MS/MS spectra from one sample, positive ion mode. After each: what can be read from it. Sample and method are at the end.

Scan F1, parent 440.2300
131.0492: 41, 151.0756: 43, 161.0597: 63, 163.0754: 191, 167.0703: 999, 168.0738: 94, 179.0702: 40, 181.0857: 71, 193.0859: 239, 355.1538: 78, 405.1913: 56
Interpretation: Tentatively 5,5'-Dimethoxysecoisolariciresinol, COc1cc(CC(CO)C(CO)Cc2cc(OC)c(O)c(OC)c2)cc(OC)c1O (C22H30O8, [M+NH4]+). Class: Dibenzylbutane lignans. Eluted at 2.2 min.
Structure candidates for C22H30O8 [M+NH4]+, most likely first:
  5,5'-Dimethoxysecoisolariciresinol, COc1cc(CC(CO)C(CO)Cc2cc(OC)c(O)c(OC)c2)cc(OC)c1O (53%)
  none of these (47%)
Peaks:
  405.1913 C22H29O7+ (loss of H2O + NH3)
  355.1538 C21H23O5+ (loss of CH11NO3)
  193.0859 C11H13O3+
  181.0857 C10H13O3+
  179.0702 C10H11O3+
  167.0703 C9H11O3+
  163.0754 C10H11O2+
  161.0597 C10H9O2+
  151.0756 C9H11O2+
  131.0492 C9H7O+

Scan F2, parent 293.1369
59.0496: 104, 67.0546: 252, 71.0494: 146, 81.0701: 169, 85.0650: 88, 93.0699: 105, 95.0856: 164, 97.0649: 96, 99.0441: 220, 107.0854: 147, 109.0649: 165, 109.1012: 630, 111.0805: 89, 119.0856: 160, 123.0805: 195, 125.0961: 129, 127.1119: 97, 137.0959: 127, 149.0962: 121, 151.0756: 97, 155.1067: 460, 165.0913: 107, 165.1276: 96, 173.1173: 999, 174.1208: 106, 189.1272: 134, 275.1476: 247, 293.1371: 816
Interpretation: Ion formula probably C14H22NaO5+. This ion alone may not settle the call. Eluted at 2.1 min.
Peaks:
  293.1371 C14H22NaO5+ precursor
  189.1272 C13H17O+
  173.1173 C9H17O3+
  165.1276 C11H17O+
  165.0913 C10H13O2+
  155.1067 C9H15O2+
  151.0756 C9H11O2+
  149.0962 C10H13O+
  137.0959 C9H13O+
  127.1119 C8H15O+
  125.0961 C8H13O+
  123.0805 C8H11O+
  119.0856 C9H11+
  111.0805 C7H11O+
  109.1012 C8H13+
  109.0649 C7H9O+
  107.0854 C8H11+
  99.0441 C5H7O2+
  97.0649 C6H9O+
  95.0856 C7H11+
  93.0699 C7H9+
  85.0650 C5H9O+
  81.0701 C6H9+
  71.0494 C4H7O+
  67.0546 C5H7+
  59.0496 C3H7O+

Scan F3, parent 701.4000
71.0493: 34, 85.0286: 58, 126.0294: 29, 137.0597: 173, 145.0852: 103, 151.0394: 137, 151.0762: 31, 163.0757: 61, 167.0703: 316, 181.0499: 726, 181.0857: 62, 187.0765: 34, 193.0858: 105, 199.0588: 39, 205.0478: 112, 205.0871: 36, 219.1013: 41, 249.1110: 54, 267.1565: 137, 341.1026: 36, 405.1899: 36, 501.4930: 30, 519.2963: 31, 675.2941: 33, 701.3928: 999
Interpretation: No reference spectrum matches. Tentative formulas, best first: C41H58NaO8+ (score 0.08, explains 97%). Fragments with one fitting formula: 85.0286 C4H5O2+. Eluted at 2.2 min.

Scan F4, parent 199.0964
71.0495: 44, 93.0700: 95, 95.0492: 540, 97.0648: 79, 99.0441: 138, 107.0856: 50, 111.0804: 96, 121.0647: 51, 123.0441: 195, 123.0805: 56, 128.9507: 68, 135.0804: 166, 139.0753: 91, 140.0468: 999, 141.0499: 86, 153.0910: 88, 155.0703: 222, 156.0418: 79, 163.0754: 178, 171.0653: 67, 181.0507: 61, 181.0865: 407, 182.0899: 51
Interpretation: Composition C10H15O4+; not identified further. A better scan would help confirm this. Eluted at 1.8 min.
Peaks:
  181.0865 C10H13O3+ (loss of H2O)
  171.0653 C8H11O4+ (loss of C2H4)
  163.0754 C10H11O2+ (loss of 2 H2O)
  155.0703 C8H11O3+ (loss of C2H4O)
  153.0910 C9H13O2+ (loss of CH2O2)
  140.0468 C7H8O3+•
  139.0753 C8H11O2+ (loss of C2H4O2)
  135.0804 C9H11O+ (loss of CH2O2 + H2O)
  123.0805 C8H11O+ (loss of C2H4O3)
  123.0441 C7H7O2+ (loss of C3H8O2)
  121.0647 C8H9O+ (loss of C2H6O3)
  111.0804 C7H11O+ (loss of C3H4O3)
  107.0856 C8H11+ (loss of C2H4O4)
  99.0441 C5H7O2+
  97.0648 C6H9O+
  95.0492 C6H7O+
  93.0700 C7H9+
  71.0495 C4H7O+

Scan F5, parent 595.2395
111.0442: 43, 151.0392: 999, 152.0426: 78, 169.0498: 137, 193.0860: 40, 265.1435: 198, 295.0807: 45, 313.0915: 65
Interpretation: Ion formula probably C29H39O13+. Eluted at 2.4 min.
Peaks:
  313.0915 C14H17O8+
  295.0807 C14H15O7+
  265.1435 C15H21O4+
  193.0860 C11H13O3+
  169.0498 C8H9O4+
  151.0392 C8H7O3+
  111.0442 C6H7O2+

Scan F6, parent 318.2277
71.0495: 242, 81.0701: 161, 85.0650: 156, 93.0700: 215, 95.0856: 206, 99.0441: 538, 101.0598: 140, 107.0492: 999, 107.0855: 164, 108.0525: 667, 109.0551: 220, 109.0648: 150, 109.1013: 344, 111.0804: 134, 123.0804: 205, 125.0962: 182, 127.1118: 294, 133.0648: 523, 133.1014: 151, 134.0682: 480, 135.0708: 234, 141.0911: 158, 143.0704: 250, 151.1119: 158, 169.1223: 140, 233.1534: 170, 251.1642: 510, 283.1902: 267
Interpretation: Ion formula probably C16H32NO5+. This ion alone may not settle the call. Eluted at 2.7 min.
Peaks:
  283.1902 C16H27O4+ (loss of H2O + NH3)
  251.1642 C15H23O3+ (loss of CH9NO2)
  233.1534 C15H21O2+ (loss of CH11NO3)
  169.1223 C10H17O2+
  151.1119 C10H15O+
  143.0704 C7H11O3+
  141.0911 C8H13O2+
  133.1014 C10H13+
  133.0648 C9H9O+
  127.1118 C8H15O+
  125.0962 C8H13O+
  123.0804 C8H11O+
  111.0804 C7H11O+
  109.1013 C8H13+
  109.0648 C7H9O+
  107.0855 C8H11+
  107.0492 C7H7O+
  101.0598 C5H9O2+
  99.0441 C5H7O2+
  95.0856 C7H11+
  93.0700 C7H9+
  85.0650 C5H9O+
  81.0701 C6H9+
  71.0495 C4H7O+

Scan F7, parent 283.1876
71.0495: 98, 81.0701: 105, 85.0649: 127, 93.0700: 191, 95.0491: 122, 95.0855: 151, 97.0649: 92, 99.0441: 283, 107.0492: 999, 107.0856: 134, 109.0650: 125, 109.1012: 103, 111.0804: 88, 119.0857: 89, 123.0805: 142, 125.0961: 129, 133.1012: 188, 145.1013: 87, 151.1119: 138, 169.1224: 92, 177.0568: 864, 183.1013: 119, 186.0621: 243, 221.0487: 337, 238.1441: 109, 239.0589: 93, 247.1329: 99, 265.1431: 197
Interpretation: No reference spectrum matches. No formula scored well. Fragments with one fitting formula: 81.0701 C6H9+, 71.0495 C4H7O+. Eluted at 2.7 min.

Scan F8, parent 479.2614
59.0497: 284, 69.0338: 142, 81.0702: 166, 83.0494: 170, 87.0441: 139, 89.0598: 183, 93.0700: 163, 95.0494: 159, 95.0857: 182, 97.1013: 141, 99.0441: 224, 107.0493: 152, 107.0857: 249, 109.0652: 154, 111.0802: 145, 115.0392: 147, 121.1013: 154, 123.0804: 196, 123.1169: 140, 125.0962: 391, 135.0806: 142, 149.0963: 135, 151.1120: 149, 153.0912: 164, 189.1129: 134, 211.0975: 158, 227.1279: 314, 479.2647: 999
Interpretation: Ion formula probably C24H40NaO8+. This ion alone may not settle the call. Eluted at 2.7 min.
Peaks:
  479.2647 C24H40NaO8+ precursor
  227.1279 C12H19O4+
  211.0975 C11H15O4+
  189.1129 C9H17O4+
  153.0912 C9H13O2+
  151.1120 C10H15O+
  149.0963 C10H13O+
  135.0806 C9H11O+
  125.0962 C8H13O+
  123.1169 C9H15+
  123.0804 C8H11O+
  121.1013 C9H13+
  115.0392 C5H7O3+
  111.0802 C7H11O+
  109.0652 C7H9O+
  107.0857 C8H11+
  107.0493 C7H7O+
  99.0441 C5H7O2+
  97.1013 C7H13+
  95.0857 C7H11+
  95.0494 C6H7O+
  93.0700 C7H9+
  89.0598 C4H9O2+
  87.0441 C4H7O2+
  83.0494 C5H7O+
  81.0702 C6H9+
  69.0338 C4H5O+
  59.0497 C3H7O+

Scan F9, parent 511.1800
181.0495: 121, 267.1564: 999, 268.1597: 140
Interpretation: Ion formula probably C24H31O12+. A better scan would help confirm this. Eluted at 2.2 min.

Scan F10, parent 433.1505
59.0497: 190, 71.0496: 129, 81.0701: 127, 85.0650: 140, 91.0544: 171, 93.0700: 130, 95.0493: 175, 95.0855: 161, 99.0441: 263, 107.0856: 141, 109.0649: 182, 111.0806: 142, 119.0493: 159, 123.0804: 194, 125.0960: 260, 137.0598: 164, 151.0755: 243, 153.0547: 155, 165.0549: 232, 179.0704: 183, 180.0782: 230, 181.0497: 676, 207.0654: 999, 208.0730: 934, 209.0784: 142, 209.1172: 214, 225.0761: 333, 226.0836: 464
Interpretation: C22H25O9+; most likely C22H24O9 as [M+H]+. No structure assigned. Eluted at 2.7 min.
Structure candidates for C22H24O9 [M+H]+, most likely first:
  COc1cc(C(C)=O)ccc1OC(CO)C(=O)c1cc(OC)c(OC(C)=O)c(OC)c1 (12%)
  COc1cc(C(=O)C(CO)Oc2c(OC)cc(C=CC=O)cc2OC)cc(OC)c1O (in silico) (11%)
  none of these (77%)
Peaks:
  226.0836 C11H14O5+•
  225.0761 C11H13O5+
  209.1172 C12H17O3+
  208.0730 C11H12O4+•
  207.0654 C11H11O4+
  181.0497 C9H9O4+
  180.0782 C10H12O3+•
  179.0704 C10H11O3+
  165.0549 C9H9O3+
  153.0547 C8H9O3+
  151.0755 C9H11O2+
  137.0598 C8H9O2+
  125.0960 C8H13O+
  123.0804 C8H11O+
  119.0493 C8H7O+
  111.0806 C7H11O+
  109.0649 C7H9O+
  107.0856 C8H11+
  99.0441 C5H7O2+
  95.0855 C7H11+
  95.0493 C6H7O+
  93.0700 C7H9+
  91.0544 C7H7+
  85.0650 C5H9O+
  81.0701 C6H9+
  71.0496 C4H7O+
  59.0497 C3H7O+

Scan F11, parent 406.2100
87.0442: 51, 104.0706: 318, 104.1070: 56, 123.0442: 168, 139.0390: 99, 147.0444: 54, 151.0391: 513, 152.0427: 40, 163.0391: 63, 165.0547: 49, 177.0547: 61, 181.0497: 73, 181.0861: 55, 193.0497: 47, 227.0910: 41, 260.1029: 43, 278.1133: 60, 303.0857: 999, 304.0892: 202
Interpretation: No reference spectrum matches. No formula scored well. Fragments with one fitting formula: 104.1070 C5H14NO+, 104.0706 C4H10NO2+, 87.0442 C4H7O2+. Eluted at 1.5 min.

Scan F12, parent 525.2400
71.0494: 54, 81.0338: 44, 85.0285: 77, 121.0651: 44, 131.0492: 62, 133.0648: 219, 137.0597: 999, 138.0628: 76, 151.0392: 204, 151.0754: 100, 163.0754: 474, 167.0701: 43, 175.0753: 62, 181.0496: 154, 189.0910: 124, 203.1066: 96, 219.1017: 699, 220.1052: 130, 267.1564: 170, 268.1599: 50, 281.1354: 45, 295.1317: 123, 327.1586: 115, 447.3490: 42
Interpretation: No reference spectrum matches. No formula scored well. Fragments with one fitting formula: 85.0285 C4H5O2+, 71.0494 C4H7O+. Eluted at 2.2 min.

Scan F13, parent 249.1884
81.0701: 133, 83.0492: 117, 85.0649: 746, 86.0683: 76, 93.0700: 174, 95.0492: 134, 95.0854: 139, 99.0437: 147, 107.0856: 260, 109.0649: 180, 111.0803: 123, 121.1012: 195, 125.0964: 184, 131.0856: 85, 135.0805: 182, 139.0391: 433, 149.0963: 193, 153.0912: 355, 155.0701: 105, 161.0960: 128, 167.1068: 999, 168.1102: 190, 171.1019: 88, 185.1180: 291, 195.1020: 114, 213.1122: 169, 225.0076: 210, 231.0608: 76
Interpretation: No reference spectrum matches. No formula scored well. Eluted at 1.5 min.

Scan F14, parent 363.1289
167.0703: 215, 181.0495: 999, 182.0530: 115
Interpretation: C15H23O10+; most likely C15H22O10 as [M+H]+. No structure assigned. Eluted at 1.6 min.
Structure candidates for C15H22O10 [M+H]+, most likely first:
  2,3,4,5,6-pentahydroxyhexyl 4-hydroxy-3,5-dimethoxybenzoate, COc1cc(C(=O)OCC(O)C(O)C(O)C(O)CO)cc(OC)c1O (49%)
  COc1cc(C(=O)C(O)C(O)C(O)C(O)C(O)CO)cc(OC)c1O (in silico) (4%)
  none of these (47%)
Peaks:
  181.0495 C9H9O4+
  167.0703 C9H11O3+

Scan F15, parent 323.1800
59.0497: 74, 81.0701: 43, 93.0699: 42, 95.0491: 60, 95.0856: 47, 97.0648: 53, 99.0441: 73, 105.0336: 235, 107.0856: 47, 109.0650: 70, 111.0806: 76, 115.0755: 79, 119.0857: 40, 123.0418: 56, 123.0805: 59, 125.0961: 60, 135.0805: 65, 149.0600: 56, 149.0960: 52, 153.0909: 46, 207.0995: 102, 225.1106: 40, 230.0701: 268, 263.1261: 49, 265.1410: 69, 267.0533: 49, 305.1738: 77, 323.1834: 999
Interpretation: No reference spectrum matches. No formula scored well. Fragments with one fitting formula: 119.0857 C9H11+, 115.0755 C6H11O2+, 109.0650 C7H9O+, 107.0856 C8H11+, 95.0856 C7H11+, 93.0699 C7H9+, 81.0701 C6H9+, 59.0497 C3H7O+. Eluted at 2.4 min.

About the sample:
Source: Homo sapiens
Mass spectrometer: Q Exactive
Method: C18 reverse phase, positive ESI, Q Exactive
Material: arm skin swab
Extract: ethanol-water (9:1)
Time: day 4
